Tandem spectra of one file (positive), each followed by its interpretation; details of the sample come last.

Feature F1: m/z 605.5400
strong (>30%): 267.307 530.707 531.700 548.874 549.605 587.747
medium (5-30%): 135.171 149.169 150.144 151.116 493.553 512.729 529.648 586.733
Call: Reads as inorganic or metal-containing ion. RT = 50.7 min

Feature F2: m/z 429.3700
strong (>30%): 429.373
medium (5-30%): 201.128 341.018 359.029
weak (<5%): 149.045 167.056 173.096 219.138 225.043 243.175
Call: Reads as siloxane background ion. RT = 51.9 min

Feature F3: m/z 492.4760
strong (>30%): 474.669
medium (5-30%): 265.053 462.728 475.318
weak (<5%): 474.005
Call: The ion is C32H62NO2+. This scan alone may not settle the call. Some main peaks are unassigned, so the spectrum may be mixed. RT = 53.3 min

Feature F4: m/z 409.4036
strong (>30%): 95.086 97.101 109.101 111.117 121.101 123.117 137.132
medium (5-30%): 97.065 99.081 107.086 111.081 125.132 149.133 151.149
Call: Tentative composition C27H53O2+. RT = 50.9 min.
Peak formulas, by exact mass: m/z 95.086 C7H11+; m/z 97.065 C6H9O+; m/z 97.101 C7H13+; m/z 99.081 C6H11O+; m/z 107.086 C8H11+; m/z 109.101 C8H13+; m/z 111.081 C7H11O+; m/z 111.117 C8H15+; m/z 121.101 C9H13+; m/z 123.117 C9H15+; m/z 125.132 C9H17+; m/z 137.132 C10H17+; m/z 149.133 C11H17+; m/z 151.149 C11H19+

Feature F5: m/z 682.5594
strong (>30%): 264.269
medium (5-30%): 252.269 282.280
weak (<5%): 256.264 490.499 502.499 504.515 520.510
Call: Tentatively the lipid HexCer 34:1;O2 (C40H77NO8, [M+H-H2O]+). RT = 53.3 min.
Peak formulas, by exact mass: m/z 252.269 C17H34N+; m/z 264.269 C18H34N+; m/z 282.280 C18H36NO+; m/z 504.515 C34H66NO+

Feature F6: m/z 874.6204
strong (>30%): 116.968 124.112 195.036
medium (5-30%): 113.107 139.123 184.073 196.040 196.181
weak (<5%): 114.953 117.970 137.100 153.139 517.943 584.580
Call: Low-mass fragments fit 139.123 C8H15N2+, 124.112 C8H14N+, 113.107 C6H13N2+. RT = 50.2 min

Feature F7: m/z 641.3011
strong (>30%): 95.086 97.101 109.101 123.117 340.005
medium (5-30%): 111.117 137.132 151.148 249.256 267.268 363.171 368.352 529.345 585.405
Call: Low-mass fragments fit 151.148 C11H19+, 137.132 C10H17+, 123.117 C9H15+, 111.117 C8H15+, 109.101 C8H13+, 97.101 C7H13+, 95.086 C7H11+. RT = 53.8 min

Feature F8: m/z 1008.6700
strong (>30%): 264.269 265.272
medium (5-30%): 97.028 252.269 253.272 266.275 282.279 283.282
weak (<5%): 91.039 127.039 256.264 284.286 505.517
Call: Tentatively iGb3Cer d18:1/16:0, CCCCCCCCCCCCCC=CC(O)C(COC1OC(CO)C(OC2OC(CO)C(O)C(OC3OC(CO)C(O)C(O)C3O)C2O)C(O)C1O)NC(=O)CCCCCCCCCCCCCCC or a related isomer (C52H97NO18, [M+H-H2O]+). What was isolated is the M+2 isotope of that ion. RT = 50.5 min

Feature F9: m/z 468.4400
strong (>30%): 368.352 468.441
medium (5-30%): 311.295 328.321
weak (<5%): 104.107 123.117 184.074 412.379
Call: [M+H]+ of C29H57NO3; probably CCCCCCCCCCCCCCCCCC(=O)OCCN1C(C)(C)CC(O)CC1(C)C or a near isomer. Likely class: Fatty Acyls. RT = 52.3 min.
Peak formulas, by exact mass: m/z 311.295 C20H39O2+; m/z 328.321 C20H42NO2+; m/z 368.352 C23H46NO2+; m/z 412.379 C25H50NO3+ (C4H8 lost); m/z 468.441 C29H58NO3+ precursor
Structure candidates for C29H57NO3 [M+H]+, most likely first: 74% CCCCCCCCCCCCCCCCCC(=O)OCCN1C(C)(C)CC(O)CC1(C)C; 26% other

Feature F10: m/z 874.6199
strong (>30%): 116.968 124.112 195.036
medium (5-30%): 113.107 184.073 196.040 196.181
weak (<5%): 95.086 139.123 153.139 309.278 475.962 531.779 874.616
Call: Low-mass fragments fit 124.112 C8H14N+, 113.107 C6H13N2+. RT = 51.3 min

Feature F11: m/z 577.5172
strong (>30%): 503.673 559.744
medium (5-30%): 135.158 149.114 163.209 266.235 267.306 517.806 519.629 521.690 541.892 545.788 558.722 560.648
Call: Reads as inorganic or metal-containing ion. RT = 53.0 min

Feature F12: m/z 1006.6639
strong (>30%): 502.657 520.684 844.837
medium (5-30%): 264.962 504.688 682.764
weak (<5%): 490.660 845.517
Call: The ion is C52H96NO17+. This scan alone may not settle the call. Some main peaks are unassigned, so the spectrum may be mixed. RT = 50.4 min

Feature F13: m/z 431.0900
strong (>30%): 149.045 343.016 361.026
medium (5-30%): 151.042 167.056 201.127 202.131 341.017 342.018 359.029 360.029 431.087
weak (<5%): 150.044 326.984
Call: Formula candidates: C20H19N2O7S+, score 0.49. RT = 51.3 min

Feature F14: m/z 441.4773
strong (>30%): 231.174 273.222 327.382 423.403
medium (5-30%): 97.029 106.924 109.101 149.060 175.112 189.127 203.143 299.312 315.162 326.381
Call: Low-mass fragments fit 109.101 C8H13+, 97.029 C5H5O2+. RT = 50.8 min

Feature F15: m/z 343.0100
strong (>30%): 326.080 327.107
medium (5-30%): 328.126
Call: Reads as inorganic or metal-containing ion. This scan alone may not settle the call. RT = 51.3 min

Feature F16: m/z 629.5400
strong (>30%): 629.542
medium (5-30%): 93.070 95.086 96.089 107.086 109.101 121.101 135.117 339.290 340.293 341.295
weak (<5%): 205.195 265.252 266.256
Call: Low-mass fragments fit 135.117 C10H15+, 121.101 C9H13+, 109.101 C8H13+, 107.086 C8H11+, 95.086 C7H11+, 93.070 C7H9+. RT = 50.7 min

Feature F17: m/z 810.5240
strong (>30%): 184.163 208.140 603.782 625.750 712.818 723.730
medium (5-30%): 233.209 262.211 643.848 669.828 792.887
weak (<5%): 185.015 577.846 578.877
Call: The ion is C42H78NNaO10P+. This scan alone may not settle the call. Some main peaks are unassigned, so the spectrum may be mixed. RT = 52.5 min

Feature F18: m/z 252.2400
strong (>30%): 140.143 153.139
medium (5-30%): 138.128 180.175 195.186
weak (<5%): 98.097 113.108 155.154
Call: C15H30N3+; most likely C15H29N3 as [M+H]+. No structure assigned. RT = 52.3 min.
Peak formulas, by exact mass: m/z 98.097 C6H12N+; m/z 138.128 C9H16N+; m/z 140.143 C9H18N+; m/z 153.139 C9H17N2+ (C6H13N lost); m/z 155.154 C9H19N2+ (C6H11N lost); m/z 180.175 C12H22N+ (C3H8N2 lost); m/z 195.186 C12H23N2+ (C3H7N lost)

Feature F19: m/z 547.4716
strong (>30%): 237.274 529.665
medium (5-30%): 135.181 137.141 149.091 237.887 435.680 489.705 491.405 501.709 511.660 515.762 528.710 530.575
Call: The ion is C35H63O4+. This scan alone may not settle the call. RT = 50.3 min

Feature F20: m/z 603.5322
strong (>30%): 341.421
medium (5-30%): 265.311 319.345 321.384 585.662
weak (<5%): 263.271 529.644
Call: Tentative composition C39H71O4+. This scan alone may not settle the call. Some main peaks are unassigned, so the spectrum may be mixed. RT = 52.2 min

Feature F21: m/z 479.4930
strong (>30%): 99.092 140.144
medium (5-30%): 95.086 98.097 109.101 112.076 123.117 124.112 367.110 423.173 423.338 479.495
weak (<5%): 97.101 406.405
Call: C31H63N2O+; most likely C31H62N2O as [M+H]+. No structure assigned. RT = 51.9 min.
Peak formulas, by exact mass: m/z 95.086 C7H11+; m/z 97.101 C7H13+; m/z 98.097 C6H12N+; m/z 99.092 C5H11N2+; m/z 109.101 C8H13+; m/z 112.076 C6H10NO+; m/z 123.117 C9H15+; m/z 124.112 C8H14N+; m/z 140.144 C9H18N+; m/z 406.405 C27H52NO+ (C4H11N lost); m/z 479.495 C31H63N2O+ precursor
Structure candidates for C31H62N2O [M+H]+, most likely first: 18% CCCCCCCCCCCCCCCCCCCCCC(=O)NC1CC(C)(C)NC(C)(C)C1 (in silico); 82% other

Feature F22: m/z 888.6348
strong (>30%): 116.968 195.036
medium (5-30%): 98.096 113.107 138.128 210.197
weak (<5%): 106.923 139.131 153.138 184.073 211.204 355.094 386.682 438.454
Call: Low-mass fragments fit 138.128 C9H16N+, 113.107 C6H13N2+, 98.096 C6H12N+. RT = 50.2 min

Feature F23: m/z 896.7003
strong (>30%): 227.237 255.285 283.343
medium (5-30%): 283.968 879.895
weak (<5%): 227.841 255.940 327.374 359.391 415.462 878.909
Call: Tentative composition C48H98NO13+. This scan alone may not settle the call. Some main peaks are unassigned, so the spectrum may be mixed. RT = 50.5 min

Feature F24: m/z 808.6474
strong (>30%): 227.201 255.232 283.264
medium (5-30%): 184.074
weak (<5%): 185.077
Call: [M+NH4]+ of C44H86O11; probably CCCCCCCCCCCCCCCC(=O)OCCOCCOCCOCCOCCOCCOCCOCCOC(=O)CCCCCCCCCCC or a near isomer. Likely class: Glycerolipids. RT = 52.2 min.
Peak formulas, by exact mass: m/z 184.074 C9H12O4+•; m/z 227.201 C14H27O2+; m/z 255.232 C16H31O2+; m/z 283.264 C18H35O2+
Structure candidates for C44H86O11 [M+NH4]+, most likely first: 79% CCCCCCCCCCCCCCCC(=O)OCCOCCOCCOCCOCCOCCOCCOCCOC(=O)CCCCCCCCCCC; 21% other

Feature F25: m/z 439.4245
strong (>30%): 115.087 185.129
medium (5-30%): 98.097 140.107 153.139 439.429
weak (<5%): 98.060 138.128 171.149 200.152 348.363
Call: Formula candidates: C27H55N2O2+, score 0.83. Top candidate: [M+H]+ of C27H54N2O2. Under C27H55N2O2+: assigned ions: 185.129 C9H17N2O2+, 153.139 C9H17N2+, 140.107 C8H14NO+, 138.128 C9H16N+, 115.087 C5H11N2O+, 98.097 C6H12N+. RT = 52.1 min

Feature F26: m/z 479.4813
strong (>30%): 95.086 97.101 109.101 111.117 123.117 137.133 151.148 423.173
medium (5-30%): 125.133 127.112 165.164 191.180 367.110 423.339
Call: Formula candidates: C32H63O2+, score 0.76. Under C32H63O2+: main product ions: 191.180 C14H23+, 165.164 C12H21+, 151.148 C11H19+, 137.133 C10H17+, 127.112 C8H15O+, 125.133 C9H17+, 123.117 C9H15+, 111.117 C8H15+, 109.101 C8H13+, 97.101 C7H13+, 95.086 C7H11+. RT = 50.5 min

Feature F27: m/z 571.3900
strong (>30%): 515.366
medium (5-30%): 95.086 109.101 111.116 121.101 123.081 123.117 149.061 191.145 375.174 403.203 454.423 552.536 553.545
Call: Low-mass fragments fit 123.117 C9H15+, 123.081 C8H11O+, 121.101 C9H13+, 111.116 C8H15+, 109.101 C8H13+, 95.086 C7H11+. RT = 51.0 min

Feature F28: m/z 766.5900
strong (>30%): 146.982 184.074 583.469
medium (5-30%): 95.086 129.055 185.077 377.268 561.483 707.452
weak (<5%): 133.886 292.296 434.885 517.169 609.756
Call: Low-mass fragments fit 129.055 C6H9O3+, 95.086 C7H11+. RT = 52.2 min

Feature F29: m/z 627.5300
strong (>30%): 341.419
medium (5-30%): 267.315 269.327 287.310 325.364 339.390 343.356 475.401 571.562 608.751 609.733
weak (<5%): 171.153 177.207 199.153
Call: The ion is C41H71O4+. This scan alone may not settle the call. Some main peaks are unassigned, so the spectrum may be mixed. RT = 52.0 min

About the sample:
Organism or sample type: Homo sapiens
Instrument: LTQ Orbitrap Velos
Treatment: icMERS-CoV infection
Method: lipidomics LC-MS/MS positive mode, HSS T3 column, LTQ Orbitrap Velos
Material: primary human airway epithelial cells
Time: 12 h
Study: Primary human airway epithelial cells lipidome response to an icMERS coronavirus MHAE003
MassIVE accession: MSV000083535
